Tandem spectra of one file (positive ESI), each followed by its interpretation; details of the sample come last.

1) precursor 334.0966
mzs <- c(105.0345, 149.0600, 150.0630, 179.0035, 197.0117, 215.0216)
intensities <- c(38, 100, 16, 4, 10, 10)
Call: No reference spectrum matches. No formula scored well. Retention time: 7.1 min.

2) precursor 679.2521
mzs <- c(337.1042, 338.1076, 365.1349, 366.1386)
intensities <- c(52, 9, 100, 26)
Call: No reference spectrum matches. Ranked ion formulas (unconfirmed): C40H39O10+, score 0.18. Retention time: 7.6 min.

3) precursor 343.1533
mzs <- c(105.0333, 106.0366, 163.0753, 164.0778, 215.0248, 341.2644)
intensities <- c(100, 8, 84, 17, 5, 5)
ann <- c("C7H5O+", NA, "C10H11O2+", NA, NA, NA)
Call: Tentatively Di(propylene glycol) dibenzoate, CC(COCC(C)OC(=O)c1ccccc1)OC(=O)c1ccccc1 (C20H22O5, [M+H]+). Likely class: Benzene and substituted derivatives. (p = 0.61). Retention time: 7.4 min.
Ranked candidates for C20H22O5 [M+H]+: Di(propylene glycol) dibenzoate, CC(COCC(C)OC(=O)c1ccccc1)OC(=O)c1ccccc1 0.61 | 2-(2-benzoyloxypropoxy)propyl benzoate, CC(COC(=O)c1ccccc1)OCC(C)OC(=O)c1ccccc1 0.11 | 3-(3-benzoyloxypropoxy)propyl benzoate, O=C(OCCCOCCCOC(=O)c1ccccc1)c1ccccc1 0.10 | 2-(1-benzoyloxypropan-2-yloxy)propyl benzoate, CC(COC(=O)c1ccccc1)OC(C)COC(=O)c1ccccc1 0.09 | something else 0.09

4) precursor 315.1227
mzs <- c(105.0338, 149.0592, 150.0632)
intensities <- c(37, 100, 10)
ann <- c("C7H5O+", "C9H9O2+", NA)
Call: Likely Diethylene glycol dibenzoate, O=C(OCCOCCOC(=O)c1ccccc1)c1ccccc1 or a close isomer (C18H18O5, [M+H]+). (p = 0.89). Retention time: 7.1 min.
Ranked candidates for C18H18O5 [M+H]+: Diethylene glycol dibenzoate, O=C(OCCOCCOC(=O)c1ccccc1)c1ccccc1 0.42 | something else 0.58

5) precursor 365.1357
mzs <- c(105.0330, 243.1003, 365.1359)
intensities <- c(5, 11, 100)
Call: Best ion formula, uncertain: C20H22NaO5+. (p = 0.63). Retention time: 8.1 min.
Ranked candidates for C20H22O5 [M+Na]+: Di(propylene glycol) dibenzoate, CC(COCC(C)OC(=O)c1ccccc1)OC(=O)c1ccccc1 0.29 | 2-(2-benzoyloxypropoxy)propyl benzoate, CC(COC(=O)c1ccccc1)OCC(C)OC(=O)c1ccccc1 0.09 | 3-(3-benzoyloxypropoxy)propyl benzoate, O=C(OCCCOCCCOC(=O)c1ccccc1)c1ccccc1 0.06 | [2-(benzoyloxymethyl)-2-(hydroxymethyl)butyl] benzoate, CCC(CO)(COC(=O)c1ccccc1)COC(=O)c1ccccc1 0.05 | something else 0.51

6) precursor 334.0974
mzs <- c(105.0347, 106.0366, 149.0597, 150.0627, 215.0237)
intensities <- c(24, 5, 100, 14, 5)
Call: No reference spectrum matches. No formula scored well. Retention time: 8.1 min.

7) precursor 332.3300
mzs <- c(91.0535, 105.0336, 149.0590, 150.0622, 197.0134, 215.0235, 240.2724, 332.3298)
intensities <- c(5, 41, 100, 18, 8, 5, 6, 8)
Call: Best ion formula, uncertain: C23H42N+. This scan alone may not settle the call. Much of the strong signal is not assigned to this ion. Retention time: 7.4 min.

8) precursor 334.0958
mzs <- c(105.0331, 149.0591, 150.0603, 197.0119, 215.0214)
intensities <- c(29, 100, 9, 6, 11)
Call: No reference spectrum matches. Ranked ion formulas (unconfirmed): C13H20NO7S+, score 0.47; C15H17N3O4P+, score 0.11. Retention time: 7.6 min.

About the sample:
Sample origin: Homo sapiens
Instrument: maXis
Preparation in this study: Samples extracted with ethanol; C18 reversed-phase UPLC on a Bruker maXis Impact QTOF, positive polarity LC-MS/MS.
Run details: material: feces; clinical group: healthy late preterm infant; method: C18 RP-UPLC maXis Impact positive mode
